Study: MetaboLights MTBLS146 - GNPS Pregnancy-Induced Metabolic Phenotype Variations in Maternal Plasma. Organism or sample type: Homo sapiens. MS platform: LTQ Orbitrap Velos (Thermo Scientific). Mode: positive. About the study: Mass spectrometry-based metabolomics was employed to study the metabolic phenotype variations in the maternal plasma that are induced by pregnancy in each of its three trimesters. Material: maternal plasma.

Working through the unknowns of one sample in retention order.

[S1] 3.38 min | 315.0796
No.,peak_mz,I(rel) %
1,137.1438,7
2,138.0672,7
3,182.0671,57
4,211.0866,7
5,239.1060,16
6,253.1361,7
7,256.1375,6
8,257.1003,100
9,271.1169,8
Best ion formula, uncertain: C10H16N2NaO8+. A better scan would help confirm this. Much of the strong signal is not assigned to this ion.

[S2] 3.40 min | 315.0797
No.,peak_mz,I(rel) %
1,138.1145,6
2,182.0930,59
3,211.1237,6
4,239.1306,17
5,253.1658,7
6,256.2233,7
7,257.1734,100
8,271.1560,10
Best ion formula, uncertain: C10H16N2NaO8+. A better scan would help confirm this. Much of the strong signal is not assigned to this ion.

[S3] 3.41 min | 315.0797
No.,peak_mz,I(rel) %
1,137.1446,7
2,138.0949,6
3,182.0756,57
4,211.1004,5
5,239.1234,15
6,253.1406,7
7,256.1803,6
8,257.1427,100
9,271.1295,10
Composition C10H16N2NaO8+; not identified further. A better scan would help confirm this. Much of the strong signal is not assigned to this ion.

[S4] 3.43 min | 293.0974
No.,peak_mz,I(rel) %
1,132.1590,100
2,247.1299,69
Best ion formula, uncertain: C10H17N2O8+. This ion alone may not settle the call. Much of the strong signal is not assigned to this ion.

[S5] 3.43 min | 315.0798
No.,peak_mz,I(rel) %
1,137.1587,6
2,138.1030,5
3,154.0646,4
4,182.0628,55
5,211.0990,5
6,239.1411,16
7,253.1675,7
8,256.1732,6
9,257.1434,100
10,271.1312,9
Best ion formula, uncertain: C10H16N2NaO8+. A better scan would help confirm this. Much of the strong signal is not assigned to this ion.

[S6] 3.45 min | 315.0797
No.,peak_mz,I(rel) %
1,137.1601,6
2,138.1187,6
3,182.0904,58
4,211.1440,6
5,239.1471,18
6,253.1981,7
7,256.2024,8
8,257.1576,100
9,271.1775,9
Best ion formula, uncertain: C10H16N2NaO8+. A better scan would help confirm this. Much of the strong signal is not assigned to this ion.

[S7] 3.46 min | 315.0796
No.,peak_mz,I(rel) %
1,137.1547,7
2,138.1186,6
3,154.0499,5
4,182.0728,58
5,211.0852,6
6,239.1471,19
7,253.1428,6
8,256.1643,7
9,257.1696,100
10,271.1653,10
Best ion formula, uncertain: C10H16N2NaO8+. A better scan would help confirm this. Much of the strong signal is not assigned to this ion.

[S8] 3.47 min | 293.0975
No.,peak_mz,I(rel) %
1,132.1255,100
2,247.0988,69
Best ion formula, uncertain: C10H17N2O8+. This ion alone may not settle the call.

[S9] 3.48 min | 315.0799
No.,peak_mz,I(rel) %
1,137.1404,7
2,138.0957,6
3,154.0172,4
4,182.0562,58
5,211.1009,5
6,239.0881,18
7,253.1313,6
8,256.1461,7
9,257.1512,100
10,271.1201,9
Best ion formula, uncertain: C10H16N2NaO8+. A better scan would help confirm this. Much of the strong signal is not assigned to this ion.

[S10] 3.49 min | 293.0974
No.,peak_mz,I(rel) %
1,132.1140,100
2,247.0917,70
[M+H]+ of C10H16N2O8; best candidate, uncertain: EDTA, O=C(O)CN(CCN(CC(=O)O)CC(=O)O)CC(=O)O. This ion alone may not settle the call. Estimated probability 0.57.
Fragment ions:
247.0917: C9H15N2O6+ (loss of CH2O2)

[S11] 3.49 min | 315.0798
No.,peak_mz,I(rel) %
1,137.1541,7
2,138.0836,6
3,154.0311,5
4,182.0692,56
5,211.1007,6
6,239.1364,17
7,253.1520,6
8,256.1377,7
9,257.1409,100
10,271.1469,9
Best ion formula, uncertain: C10H16N2NaO8+. A better scan would help confirm this. Much of the strong signal is not assigned to this ion.

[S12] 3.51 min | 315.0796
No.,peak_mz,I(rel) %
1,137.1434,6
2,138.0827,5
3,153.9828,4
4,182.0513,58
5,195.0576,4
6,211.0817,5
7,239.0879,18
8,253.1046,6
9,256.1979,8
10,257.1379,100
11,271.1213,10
Best ion formula, uncertain: C10H16N2NaO8+. A better scan would help confirm this. Much of the strong signal is not assigned to this ion.

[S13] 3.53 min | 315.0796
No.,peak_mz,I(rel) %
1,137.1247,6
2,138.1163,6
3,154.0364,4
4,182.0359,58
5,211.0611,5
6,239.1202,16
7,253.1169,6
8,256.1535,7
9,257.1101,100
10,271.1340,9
Best ion formula, uncertain: C10H16N2NaO8+. A better scan would help confirm this. Much of the strong signal is not assigned to this ion.

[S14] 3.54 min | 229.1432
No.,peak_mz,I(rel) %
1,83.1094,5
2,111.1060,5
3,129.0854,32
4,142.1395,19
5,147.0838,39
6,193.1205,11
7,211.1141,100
Best ion formula, uncertain: C12H21O4+. A better scan would help confirm this. Much of the strong signal is not assigned to this ion.

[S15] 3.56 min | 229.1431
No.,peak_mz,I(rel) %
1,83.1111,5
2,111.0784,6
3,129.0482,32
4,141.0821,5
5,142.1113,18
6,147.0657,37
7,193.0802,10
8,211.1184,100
Best ion formula, uncertain: C12H21O4+. A better scan would help confirm this. Much of the strong signal is not assigned to this ion.

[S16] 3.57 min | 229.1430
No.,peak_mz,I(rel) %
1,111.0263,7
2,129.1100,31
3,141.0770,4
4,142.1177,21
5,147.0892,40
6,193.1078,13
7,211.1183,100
Best ion formula, uncertain: C12H21O4+. A better scan would help confirm this. Much of the strong signal is not assigned to this ion.

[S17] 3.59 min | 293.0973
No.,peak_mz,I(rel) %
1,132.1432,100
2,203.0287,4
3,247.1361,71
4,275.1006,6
Best ion formula, uncertain: C10H17N2O8+. This ion alone may not settle the call. Much of the strong signal is not assigned to this ion.

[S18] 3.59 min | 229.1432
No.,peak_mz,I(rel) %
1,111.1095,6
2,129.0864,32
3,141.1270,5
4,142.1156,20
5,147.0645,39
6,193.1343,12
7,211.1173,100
Best ion formula, uncertain: C12H21O4+. A better scan would help confirm this. Much of the strong signal is not assigned to this ion.

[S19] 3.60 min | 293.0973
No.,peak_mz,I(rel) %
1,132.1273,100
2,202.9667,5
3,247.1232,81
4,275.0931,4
Best ion formula, uncertain: C10H17N2O8+. This ion alone may not settle the call. Much of the strong signal is not assigned to this ion.

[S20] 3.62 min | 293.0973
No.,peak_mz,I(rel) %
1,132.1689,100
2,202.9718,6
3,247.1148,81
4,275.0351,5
Reads as metal adduct ion. Estimated probability 0.81.

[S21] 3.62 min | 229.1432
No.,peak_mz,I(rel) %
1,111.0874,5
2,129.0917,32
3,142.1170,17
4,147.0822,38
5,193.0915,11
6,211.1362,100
Best ion formula, uncertain: C12H21O4+.

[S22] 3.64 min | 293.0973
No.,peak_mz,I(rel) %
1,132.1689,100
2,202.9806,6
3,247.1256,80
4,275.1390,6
Reads as metal adduct ion. A better scan would help confirm this. Estimated probability 0.80.

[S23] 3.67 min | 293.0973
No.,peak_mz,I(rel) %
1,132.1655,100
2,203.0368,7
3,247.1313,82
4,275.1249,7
Reads as metal adduct ion. A better scan would help confirm this. Estimated probability 0.80.

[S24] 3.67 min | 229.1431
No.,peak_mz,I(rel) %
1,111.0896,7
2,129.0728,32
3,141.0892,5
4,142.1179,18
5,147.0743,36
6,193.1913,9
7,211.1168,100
Composition C12H21O4+; not identified further. A better scan would help confirm this. Much of the strong signal is not assigned to this ion.

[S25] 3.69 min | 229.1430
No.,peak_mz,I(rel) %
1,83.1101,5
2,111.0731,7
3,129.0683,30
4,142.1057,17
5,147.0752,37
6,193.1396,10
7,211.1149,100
Best ion formula, uncertain: C12H21O4+. A better scan would help confirm this. Much of the strong signal is not assigned to this ion.
